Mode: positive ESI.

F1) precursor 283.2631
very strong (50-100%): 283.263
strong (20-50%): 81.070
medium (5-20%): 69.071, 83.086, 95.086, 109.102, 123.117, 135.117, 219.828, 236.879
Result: C18H35O2+; most likely C18H34O2 as [M+H]+. No structure assigned. Retention 5.6 min.
Assigned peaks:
  69.071 = C5H9+
  81.070 = C6H9+
  83.086 = C6H11+
  95.086 = C7H11+
  109.102 = C8H13+
  123.117 = C9H15+
  135.117 = C10H15+
  283.263 = C18H35O2+ (precursor)

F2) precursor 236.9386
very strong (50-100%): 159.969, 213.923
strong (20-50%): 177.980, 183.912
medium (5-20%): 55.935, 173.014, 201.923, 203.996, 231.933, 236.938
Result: Likely inorganic or metal-containing ion. Retention 5.6 min.

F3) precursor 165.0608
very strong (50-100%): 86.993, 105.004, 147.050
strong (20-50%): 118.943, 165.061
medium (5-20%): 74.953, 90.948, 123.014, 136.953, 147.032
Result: Neutral losses: H2O to 147.050, C3H6 to 123.014. Retention 5.6 min.

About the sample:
Acquired on: Q Exactive
Run type: blank
Method: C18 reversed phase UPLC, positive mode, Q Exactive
Dataset: Massive Cotton pos gutcontent faeces
